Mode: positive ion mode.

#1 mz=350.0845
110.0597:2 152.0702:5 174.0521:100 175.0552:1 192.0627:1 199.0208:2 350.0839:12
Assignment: Likely Acetaminophen glucuronide, CC(=O)Nc1ccc(OC2OC(C(=O)O)C(O)C(O)C2O)cc1 or a close isomer (C14H17NO8, [M+Na]+). Class: Organooxygen compounds. Estimated probability 0.89. Elutes at 219 s. Energy setting: 35.
Structure candidates for C14H17NO8 [M+Na]+, most likely first: 89% Acetaminophen glucuronide, CC(=O)Nc1ccc(OC2OC(C(=O)O)C(O)C(O)C2O)cc1; 11% something else
Assigned peaks: 152.0702: C8H10NO2+; 174.0521: C8H9NNaO2+; 350.0839: precursor

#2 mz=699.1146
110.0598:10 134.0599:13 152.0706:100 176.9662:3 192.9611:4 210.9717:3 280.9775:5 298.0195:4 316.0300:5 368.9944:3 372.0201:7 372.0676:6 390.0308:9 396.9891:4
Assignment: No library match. No formula scored well. Fragments with one fitting formula: 152.0706 C8H10NO2+, 110.0598 C6H8NO+. Elutes at 220 s. Energy setting: 35.

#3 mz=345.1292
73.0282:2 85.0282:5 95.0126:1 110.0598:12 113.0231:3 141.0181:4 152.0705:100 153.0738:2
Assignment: Likely Acetaminophen glucuronide, CC(=O)Nc1ccc(OC2OC(C(=O)O)C(O)C(O)C2O)cc1 or a close isomer (C14H17NO8, [M+NH4]+). Class: Organooxygen compounds. Estimated probability 0.81. Elutes at 220 s. Energy setting: 35.
Structure candidates for C14H17NO8 [M+NH4]+, most likely first: 81% Acetaminophen glucuronide, CC(=O)Nc1ccc(OC2OC(C(=O)O)C(O)C(O)C2O)cc1; 19% something else
Assigned peaks: 85.0282: C4H5O2+; 110.0598: C6H8NO+; 152.0705: C8H10NO2+

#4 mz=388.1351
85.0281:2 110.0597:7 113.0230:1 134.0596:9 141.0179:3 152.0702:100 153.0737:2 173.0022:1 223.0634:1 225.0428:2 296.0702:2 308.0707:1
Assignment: Tentative composition C15H22N3O9+. Estimated probability 0.66. Elutes at 220 s. Energy setting: 35.
Assigned peaks: 110.0597: C6H8NO+; 134.0596: C8H8NO+; 152.0702: C8H10NO2+

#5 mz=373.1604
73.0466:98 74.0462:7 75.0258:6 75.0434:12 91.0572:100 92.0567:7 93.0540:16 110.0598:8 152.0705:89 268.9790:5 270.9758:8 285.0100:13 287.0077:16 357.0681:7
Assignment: Reads as metal adduct ion. Estimated probability 0.94. Elutes at 220 s. Energy setting: 35.

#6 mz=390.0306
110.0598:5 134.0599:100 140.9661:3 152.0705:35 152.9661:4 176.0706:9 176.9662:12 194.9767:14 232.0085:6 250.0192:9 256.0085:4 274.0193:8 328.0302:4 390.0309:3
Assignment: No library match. Tentative formulas, best first: C10H14N3NaO10P+, score 0.49. Fragments with one fitting formula: 152.0705 C8H10NO2+. Elutes at 221 s. Energy setting: 35.

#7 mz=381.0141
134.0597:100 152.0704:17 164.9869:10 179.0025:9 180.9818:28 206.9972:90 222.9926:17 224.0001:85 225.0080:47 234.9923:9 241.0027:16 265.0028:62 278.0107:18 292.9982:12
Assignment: Probably not a sample metabolite as such: iron adduct ion, FeC14H15NO8+. Estimated probability 0.73. Elutes at 221 s. Energy setting: 35.

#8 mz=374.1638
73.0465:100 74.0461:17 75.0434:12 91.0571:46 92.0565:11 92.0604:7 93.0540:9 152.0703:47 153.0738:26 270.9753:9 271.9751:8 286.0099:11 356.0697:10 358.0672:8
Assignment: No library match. No formula scored well. Fragments with one fitting formula: 152.0703 C8H10NO2+, 93.0540 C3H9O3+, 75.0434 C3H7O2+. Elutes at 221 s. Energy setting: 35.

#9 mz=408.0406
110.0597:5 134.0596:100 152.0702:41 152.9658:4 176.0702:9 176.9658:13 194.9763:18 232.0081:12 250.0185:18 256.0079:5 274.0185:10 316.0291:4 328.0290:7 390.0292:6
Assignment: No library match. Tentative formulas, best first: C13H14NO14+, score 0.90. Assuming C13H14NO14+: assigned ions: 390.0292 C13H12NO13+, 328.0290 C12H10NO10+, 274.0185 C9H8NO9+, 256.0079 C9H6NO8+, 250.0185 C7H8NO9+, 232.0081 C7H6NO8+, 194.9763 C4H3O9+, 176.9658 C4HO8+, 152.0702 C8H10NO2+, 134.0596 C8H8NO+, 110.0597 C6H8NO+. Precursor loses C6H8O6 to 232.0081. Elutes at 222 s. Energy setting: 35.

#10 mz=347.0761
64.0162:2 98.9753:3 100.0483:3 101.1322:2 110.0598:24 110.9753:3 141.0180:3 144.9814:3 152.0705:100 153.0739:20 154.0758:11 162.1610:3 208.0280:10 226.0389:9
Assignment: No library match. No formula scored well. Fragments with one fitting formula: 152.0705 C8H10NO2+, 110.0598 C6H8NO+. Elutes at 223 s. Energy setting: 35.

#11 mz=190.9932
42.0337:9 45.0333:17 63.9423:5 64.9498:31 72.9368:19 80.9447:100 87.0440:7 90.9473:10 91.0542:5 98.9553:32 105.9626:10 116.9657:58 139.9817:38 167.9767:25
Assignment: Reads as inorganic or metal-containing ion. Estimated probability 0.80. Elutes at 236 s. Energy setting: 35.

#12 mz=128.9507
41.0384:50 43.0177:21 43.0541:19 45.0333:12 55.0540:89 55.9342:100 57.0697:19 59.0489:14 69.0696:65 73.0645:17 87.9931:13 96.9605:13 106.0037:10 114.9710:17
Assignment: Tentative composition C2H3Cl2O2+. The call may need more than this one scan. Some main peaks are unassigned, so the spectrum may be mixed. Elutes at 289 s. Energy setting: 35.

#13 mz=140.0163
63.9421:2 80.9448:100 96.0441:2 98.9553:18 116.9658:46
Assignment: Reads as inorganic or metal-containing ion. Estimated probability 0.80. The spectrum may be mixed. Elutes at 296 s. Energy setting: 35.

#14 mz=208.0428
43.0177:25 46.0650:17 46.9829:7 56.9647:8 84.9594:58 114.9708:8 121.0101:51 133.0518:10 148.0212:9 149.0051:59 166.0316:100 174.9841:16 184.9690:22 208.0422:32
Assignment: Ion C10H10NO2S+, likely [M+H]+ of C10H9NO2S; structure open. The call may need more than this one scan. Estimated probability 0.70. Elutes at 299 s. Energy setting: 35.
Structure candidates for C10H9NO2S [M+H]+, most likely first: 16% N-(3-hydroxy-1-benzothiophen-5-yl)acetamide, CC(=O)Nc1ccc2scc(O)c2c1; 84% something else
Assigned peaks: 43.0177: C2H3O+; 121.0101: C7H5S+; 148.0212: C8H6NS+; 149.0051: C8H5OS+; 166.0316: C8H8NOS+; 208.0422: precursor

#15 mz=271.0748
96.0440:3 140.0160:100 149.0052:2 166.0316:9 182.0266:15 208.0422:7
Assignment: Tentatively 3-(Cystein-S-yl)paracetamol, CC(=O)Nc1ccc(O)c(SCC(N)C(=O)O)c1 (C11H14N2O4S, [M+H]+). Class: Carboxylic acids and derivatives. Estimated probability 0.58. Elutes at 300 s. Energy setting: 35.
Structure candidates for C11H14N2O4S [M+H]+, most likely first: 58% 3-(Cystein-S-yl)paracetamol, CC(=O)Nc1ccc(O)c(SCC(N)C(=O)O)c1; 4% CC(=O)Nc1ccc(O)cc1SCC(N)C(=O)O; 38% something else
Assigned peaks: 140.0160: C6H6NOS+; 166.0316: C8H8NOS+; 182.0266: C8H8NO2S+; 208.0422: C10H10NO2S+

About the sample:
Source: Homo sapiens
Acquired on: Thermo Orbitrap Fusion Lumos Tribrid
Clinical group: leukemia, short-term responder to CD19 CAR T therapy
Material: bone marrow serum
Time: day 28 after CAR T infusion
Method: reversed-phase positive
Treatment: CD19 CAR T cell therapy
Sample: sample source: Bone marrow serum
Dataset: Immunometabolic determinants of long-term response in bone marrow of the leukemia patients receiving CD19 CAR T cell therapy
